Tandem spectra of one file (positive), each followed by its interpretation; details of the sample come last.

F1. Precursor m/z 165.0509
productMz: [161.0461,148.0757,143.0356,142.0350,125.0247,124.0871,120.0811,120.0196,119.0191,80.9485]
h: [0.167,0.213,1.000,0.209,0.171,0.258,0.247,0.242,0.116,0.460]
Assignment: Reads as magnesium adduct ion (MgC6H9N2O2+). This scan alone may not settle the call. Retention 18.6 min. Energy setting: 30.

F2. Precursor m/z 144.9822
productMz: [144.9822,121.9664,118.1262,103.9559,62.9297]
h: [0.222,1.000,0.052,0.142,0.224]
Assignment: Likely inorganic or metal-containing ion. Retention 18.6 min. Energy setting: 30.

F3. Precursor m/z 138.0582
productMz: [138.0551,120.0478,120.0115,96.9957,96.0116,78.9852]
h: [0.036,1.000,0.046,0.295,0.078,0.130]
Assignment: Ranked ion formulas (unconfirmed): C4H12NO2S+ 0.84. The first would be C4H11NO2S as [M+H]+. Assuming C4H12NO2S+: peaks explained: 120.0478 C4H10NOS+, 96.0116 CH6NO2S+, 78.9852 CH3O2S+. Losses from the precursor: H2O to 120.0478, C3H9N to 78.9852. Retention 18.6 min. Energy setting: 30.

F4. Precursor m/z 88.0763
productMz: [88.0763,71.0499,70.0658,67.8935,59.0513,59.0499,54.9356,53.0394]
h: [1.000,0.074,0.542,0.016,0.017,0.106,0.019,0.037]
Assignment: Likely formula C4H9NO ([M+H]+, ion C4H10NO+). Retention 18.6 min. Energy setting: 30.
Ranked candidates for C4H9NO [M+H]+: 3-aminobut-3-en-2-ol, C=C(N)C(C)O, p=12% | 1-aminobut-3-en-1-ol, C=CCC(N)O, p=4% | 2-methylazetidin-2-ol, CC1(O)CCN1, p=4% | none of these, p=80%
Peak formulas, by exact mass: 88.0763 C4H10NO+ (precursor) | 71.0499 C4H7O+ (loss of NH3) | 70.0658 C4H8N+ (loss of H2O) | 59.0499 C3H7O+ (loss of CH3N) | 53.0394 C4H5+ (loss of H2O + NH3)

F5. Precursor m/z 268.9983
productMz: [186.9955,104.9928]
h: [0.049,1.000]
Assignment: Reads as salt cluster ion (C6H9O6Na4+). Retention 18.6 min. Energy setting: 30.

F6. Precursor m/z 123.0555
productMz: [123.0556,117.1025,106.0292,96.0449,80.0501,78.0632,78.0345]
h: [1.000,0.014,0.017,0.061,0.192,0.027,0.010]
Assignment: Tentatively Nicotinamide, NC(=O)c1cccnc1 (C6H6N2O, [M+H]+). Retention 18.6 min. Energy setting: 30.
Ranked candidates for C6H6N2O [M+H]+: Nicotinamide, NC(=O)c1cccnc1, p=63% | none of these, p=37%
Peak formulas, by exact mass: 123.0556 C6H7N2O+ (precursor) | 106.0292 C6H4NO+ (loss of NH3) | 96.0449 C5H6NO+ (loss of HCN) | 80.0501 C5H6N+ (loss of HNCO) | 78.0345 C5H4N+ (loss of CH3NO)

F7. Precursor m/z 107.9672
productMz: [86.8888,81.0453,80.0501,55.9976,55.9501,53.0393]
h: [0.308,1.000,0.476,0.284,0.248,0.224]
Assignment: No confident match or formula. Retention 18.6 min. Energy setting: 30.

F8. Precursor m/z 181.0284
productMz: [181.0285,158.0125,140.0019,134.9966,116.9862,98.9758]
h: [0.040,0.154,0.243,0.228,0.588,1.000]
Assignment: Reads as calcium adduct ion (CaC6H9N2O2+). Retention 18.6 min. Energy setting: 30.

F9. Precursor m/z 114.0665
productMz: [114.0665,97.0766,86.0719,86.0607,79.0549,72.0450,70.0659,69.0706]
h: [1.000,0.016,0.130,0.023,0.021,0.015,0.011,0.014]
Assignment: Tentatively Creatinine, CN1CC(=O)NC1=N or a related isomer (C4H7N3O, [M+H]+). Likely class: Carboxylic acids and derivatives. Retention 18.6 min. Energy setting: 30.
Ranked candidates: Creatinine, CN1CC(=O)NC1=N as [M+H]+, p=37% | Creatine, CN(CC(=O)O)C(=N)N as [M+H-H2O]+, p=7% | none of these, p=56%
Peak formulas, by exact mass: 114.0665 C4H8N3O+ (precursor) | 86.0719 C3H8N3+ (loss of CO) | 72.0450 C3H6NO+ (loss of CH2N2)

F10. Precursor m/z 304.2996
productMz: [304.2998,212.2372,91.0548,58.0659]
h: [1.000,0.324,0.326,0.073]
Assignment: Tentatively Benzododecinium, CCCCCCCCCCCC[N+](C)(C)Cc1ccccc1 or a related isomer (C21H38N, [M]+). Likely class: Benzene and substituted derivatives. Retention 18.6 min. Energy setting: 30.
Ranked candidates for C21H38N [M]+: Benzododecinium, CCCCCCCCCCCC[N+](C)(C)Cc1ccccc1, p=53% | none of these, p=47%
Peak formulas, by exact mass: 304.2998 C21H38N+ (precursor) | 212.2372 C14H30N+ (loss of C7H8) | 91.0548 C7H7+ | 58.0659 C3H8N+

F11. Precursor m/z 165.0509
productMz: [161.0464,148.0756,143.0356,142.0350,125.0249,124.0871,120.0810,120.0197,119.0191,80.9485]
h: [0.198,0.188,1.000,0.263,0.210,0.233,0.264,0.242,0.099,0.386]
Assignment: Reads as magnesium adduct ion (MgC6H9N2O2+). This scan alone may not settle the call. Retention 18.6 min. Energy setting: 30.

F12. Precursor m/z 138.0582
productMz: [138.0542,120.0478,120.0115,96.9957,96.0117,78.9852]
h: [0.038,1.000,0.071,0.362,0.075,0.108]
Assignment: Losses from the precursor: H2O to 120.0478, C3H9N to 78.9852. Retention 18.6 min. Energy setting: 30.

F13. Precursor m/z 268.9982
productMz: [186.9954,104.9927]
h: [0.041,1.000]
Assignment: Reads as salt cluster ion (C6H9O6Na4+). Retention 18.7 min. Energy setting: 30.

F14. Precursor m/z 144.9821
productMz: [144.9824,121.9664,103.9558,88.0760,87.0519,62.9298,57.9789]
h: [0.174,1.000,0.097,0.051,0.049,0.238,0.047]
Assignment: Likely inorganic or metal-containing ion. This scan alone may not settle the call. Retention 18.7 min. Energy setting: 30.

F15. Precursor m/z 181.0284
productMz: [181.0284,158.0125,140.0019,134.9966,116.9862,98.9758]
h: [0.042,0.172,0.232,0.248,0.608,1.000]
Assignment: Reads as calcium adduct ion (CaC6H9N2O2+). Retention 18.7 min. Energy setting: 30.

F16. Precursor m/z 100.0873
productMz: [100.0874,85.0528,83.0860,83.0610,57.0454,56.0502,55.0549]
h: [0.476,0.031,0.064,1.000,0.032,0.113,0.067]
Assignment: Likely formula C4H9N3 ([M+H]+, ion C4H10N3+). Retention 18.7 min. Energy setting: 30.
Peak formulas, by exact mass: 100.0874 C4H10N3+ (precursor) | 83.0610 C4H7N2+ (loss of NH3) | 56.0502 C3H6N+ (loss of CH4N2)

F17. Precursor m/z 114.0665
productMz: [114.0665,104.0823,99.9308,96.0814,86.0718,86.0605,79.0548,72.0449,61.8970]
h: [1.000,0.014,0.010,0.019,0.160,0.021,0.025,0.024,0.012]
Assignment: Tentatively Creatinine, CN1CC(=O)NC1=N or a related isomer (C4H7N3O, [M+H]+). Likely class: Carboxylic acids and derivatives. Retention 18.7 min. Energy setting: 30.
Ranked candidates: Creatinine, CN1CC(=O)NC1=N as [M+H]+, p=37% | Creatine, CN(CC(=O)O)C(=N)N as [M+H-H2O]+, p=7% | none of these, p=56%
Peak formulas, by exact mass: 114.0665 C4H8N3O+ (precursor) | 86.0718 C3H8N3+ (loss of CO) | 72.0449 C3H6NO+ (loss of CH2N2)

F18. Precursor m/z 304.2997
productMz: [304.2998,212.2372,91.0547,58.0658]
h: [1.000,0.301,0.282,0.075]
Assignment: Tentatively Benzododecinium, CCCCCCCCCCCC[N+](C)(C)Cc1ccccc1 or a related isomer (C21H38N, [M]+). Likely class: Benzene and substituted derivatives. Retention 18.7 min. Energy setting: 30.
Ranked candidates for C21H38N [M]+: Benzododecinium, CCCCCCCCCCCC[N+](C)(C)Cc1ccccc1, p=53% | none of these, p=47%
Peak formulas, by exact mass: 304.2998 C21H38N+ (precursor) | 212.2372 C14H30N+ (loss of C7H8) | 91.0547 C7H7+ | 58.0658 C3H8N+

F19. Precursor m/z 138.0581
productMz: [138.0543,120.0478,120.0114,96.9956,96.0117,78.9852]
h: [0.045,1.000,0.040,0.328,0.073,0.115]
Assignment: Losses from the precursor: H2O to 120.0478, C3H9N to 78.9852. Retention 18.7 min. Energy setting: 30.

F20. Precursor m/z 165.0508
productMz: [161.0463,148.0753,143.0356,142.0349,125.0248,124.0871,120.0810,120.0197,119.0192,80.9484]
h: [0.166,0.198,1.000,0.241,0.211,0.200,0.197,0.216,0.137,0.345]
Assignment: Reads as magnesium adduct ion (MgC6H9N2O2+). This scan alone may not settle the call. Retention 18.7 min. Energy setting: 30.

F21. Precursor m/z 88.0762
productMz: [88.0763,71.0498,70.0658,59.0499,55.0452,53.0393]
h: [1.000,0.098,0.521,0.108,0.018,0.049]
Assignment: Likely formula C4H9NO ([M+H]+, ion C4H10NO+). Retention 18.7 min. Energy setting: 30.
Ranked candidates for C4H9NO [M+H]+: 3-aminobut-3-en-2-ol, C=C(N)C(C)O, p=12% | 1-aminobut-3-en-1-ol, C=CCC(N)O, p=4% | 2-methylazetidin-2-ol, CC1(O)CCN1, p=4% | none of these, p=80%
Peak formulas, by exact mass: 88.0763 C4H10NO+ (precursor) | 71.0498 C4H7O+ (loss of NH3) | 70.0658 C4H8N+ (loss of H2O) | 59.0499 C3H7O+ (loss of CH3N) | 53.0393 C4H5+ (loss of H2O + NH3)

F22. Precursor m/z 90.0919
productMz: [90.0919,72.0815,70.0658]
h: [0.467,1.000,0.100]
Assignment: Likely formula C4H11NO ([M+H]+, ion C4H12NO+). Retention 18.7 min. Energy setting: 30.
Ranked candidates for C4H11NO [M+H]+: Dimethylethanolamine, CN(C)CCO, p=48% | 2-(ethylamino)ethanol, CCNCCO, p=4% | none of these, p=48%
Peak formulas, by exact mass: 90.0919 C4H12NO+ (precursor) | 72.0815 C4H10N+ (loss of H2O)

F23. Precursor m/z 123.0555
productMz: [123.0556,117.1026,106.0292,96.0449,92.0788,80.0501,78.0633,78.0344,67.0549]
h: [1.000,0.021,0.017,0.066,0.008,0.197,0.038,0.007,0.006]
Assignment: Tentatively Nicotinamide, NC(=O)c1cccnc1 (C6H6N2O, [M+H]+). Retention 18.7 min. Energy setting: 30.
Ranked candidates for C6H6N2O [M+H]+: Nicotinamide, NC(=O)c1cccnc1, p=63% | none of these, p=37%
Peak formulas, by exact mass: 123.0556 C6H7N2O+ (precursor) | 106.0292 C6H4NO+ (loss of NH3) | 96.0449 C5H6NO+ (loss of HCN) | 80.0501 C5H6N+ (loss of HNCO)

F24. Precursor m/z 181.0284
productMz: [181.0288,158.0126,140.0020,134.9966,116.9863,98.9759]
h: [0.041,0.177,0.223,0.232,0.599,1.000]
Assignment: Reads as calcium adduct ion (CaC6H9N2O2+). Retention 18.7 min. Energy setting: 30.

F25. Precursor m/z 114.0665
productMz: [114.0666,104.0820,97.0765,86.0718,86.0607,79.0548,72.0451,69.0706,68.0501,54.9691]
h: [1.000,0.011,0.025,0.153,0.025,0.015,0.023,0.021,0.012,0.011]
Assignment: Tentatively Creatinine, CN1CC(=O)NC1=N or a related isomer (C4H7N3O, [M+H]+). Retention 18.7 min. Energy setting: 30.
Ranked candidates: Creatinine, CN1CC(=O)NC1=N as [M+H]+, p=37% | Creatine, CN(CC(=O)O)C(=N)N as [M+H-H2O]+, p=7% | none of these, p=56%
Peak formulas, by exact mass: 114.0666 C4H8N3O+ (precursor) | 86.0718 C3H8N3+ (loss of CO) | 72.0451 C3H6NO+ (loss of CH2N2)

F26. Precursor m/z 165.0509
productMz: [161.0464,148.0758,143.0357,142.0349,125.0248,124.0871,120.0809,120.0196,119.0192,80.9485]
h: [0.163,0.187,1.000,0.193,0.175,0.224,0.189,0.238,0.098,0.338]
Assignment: Reads as magnesium adduct ion (MgC6H9N2O2+). This scan alone may not settle the call. Retention 18.8 min. Energy setting: 30.

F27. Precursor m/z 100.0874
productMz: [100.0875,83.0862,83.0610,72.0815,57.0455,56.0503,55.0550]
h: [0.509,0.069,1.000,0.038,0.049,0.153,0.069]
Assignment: Likely formula C4H9N3 ([M+H]+, ion C4H10N3+). Retention 18.8 min. Energy setting: 30.
Peak formulas, by exact mass: 100.0875 C4H10N3+ (precursor) | 83.0610 C4H7N2+ (loss of NH3) | 57.0455 C2H5N2+ (loss of C2H5N) | 56.0503 C3H6N+ (loss of CH4N2)

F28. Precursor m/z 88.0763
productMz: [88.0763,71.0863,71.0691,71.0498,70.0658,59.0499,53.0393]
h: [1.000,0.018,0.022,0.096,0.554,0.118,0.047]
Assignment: Likely formula C4H9NO ([M+H]+, ion C4H10NO+). Retention 18.8 min. Energy setting: 30.
Ranked candidates for C4H9NO [M+H]+: 3-aminobut-3-en-2-ol, C=C(N)C(C)O, p=12% | 1-aminobut-3-en-1-ol, C=CCC(N)O, p=4% | 2-methylazetidin-2-ol, CC1(O)CCN1, p=4% | none of these, p=80%
Peak formulas, by exact mass: 88.0763 C4H10NO+ (precursor) | 71.0498 C4H7O+ (loss of NH3) | 70.0658 C4H8N+ (loss of H2O) | 59.0499 C3H7O+ (loss of CH3N) | 53.0393 C4H5+ (loss of H2O + NH3)

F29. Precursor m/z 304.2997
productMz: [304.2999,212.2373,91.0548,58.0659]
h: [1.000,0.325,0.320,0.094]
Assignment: Tentatively Benzododecinium, CCCCCCCCCCCC[N+](C)(C)Cc1ccccc1 or a related isomer (C21H38N, [M]+). Retention 18.8 min. Energy setting: 30.
Ranked candidates for C21H38N [M]+: Benzododecinium, CCCCCCCCCCCC[N+](C)(C)Cc1ccccc1, p=52% | none of these, p=48%
Peak formulas, by exact mass: 304.2999 C21H38N+ (precursor) | 212.2373 C14H30N+ (loss of C7H8) | 91.0548 C7H7+ | 58.0659 C3H8N+

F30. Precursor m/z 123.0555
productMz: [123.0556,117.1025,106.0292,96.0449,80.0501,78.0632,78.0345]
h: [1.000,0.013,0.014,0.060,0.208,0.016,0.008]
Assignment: Tentatively Nicotinamide, NC(=O)c1cccnc1 (C6H6N2O, [M+H]+). Retention 18.8 min. Energy setting: 30.
Ranked candidates for C6H6N2O [M+H]+: Nicotinamide, NC(=O)c1cccnc1, p=64% | none of these, p=36%
Peak formulas, by exact mass: 123.0556 C6H7N2O+ (precursor) | 106.0292 C6H4NO+ (loss of NH3) | 96.0449 C5H6NO+ (loss of HCN) | 80.0501 C5H6N+ (loss of HNCO)

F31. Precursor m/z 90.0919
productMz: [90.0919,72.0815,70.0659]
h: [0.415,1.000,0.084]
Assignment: Losses from the precursor: H2O to 72.0815. Small ions: 72.0815 C4H10N+. Retention 18.8 min. Energy setting: 30.

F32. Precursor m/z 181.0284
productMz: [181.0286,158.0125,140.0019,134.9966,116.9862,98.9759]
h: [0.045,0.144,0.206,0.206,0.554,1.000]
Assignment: Reads as calcium adduct ion (CaC6H9N2O2+). Retention 18.8 min. Energy setting: 30.

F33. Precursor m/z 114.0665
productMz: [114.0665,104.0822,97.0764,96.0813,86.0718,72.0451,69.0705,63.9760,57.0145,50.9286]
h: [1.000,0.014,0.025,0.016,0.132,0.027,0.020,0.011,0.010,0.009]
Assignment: Tentatively Creatinine, CN1CC(=O)NC1=N or a related isomer (C4H7N3O, [M+H]+). Retention 18.8 min. Energy setting: 30.
Ranked candidates: Creatinine, CN1CC(=O)NC1=N as [M+H]+, p=37% | Creatine, CN(CC(=O)O)C(=N)N as [M+H-H2O]+, p=7% | none of these, p=56%
Peak formulas, by exact mass: 114.0665 C4H8N3O+ (precursor) | 86.0718 C3H8N3+ (loss of CO) | 72.0451 C3H6NO+ (loss of CH2N2)

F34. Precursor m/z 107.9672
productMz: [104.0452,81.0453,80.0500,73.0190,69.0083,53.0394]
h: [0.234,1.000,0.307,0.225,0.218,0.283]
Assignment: No annotation. Retention 18.8 min. Energy setting: 30.

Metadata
Species: Mus musculus
Acquired on: Thermo Q Exactive HF-X Orbitrap
This injection: extract: acetonitrile/methanol/water 4/4/2; method: HILIC positive mode; genotype: hepatic Pptc7 knockout; material: Liver; treatment: fasting 18 h
Study: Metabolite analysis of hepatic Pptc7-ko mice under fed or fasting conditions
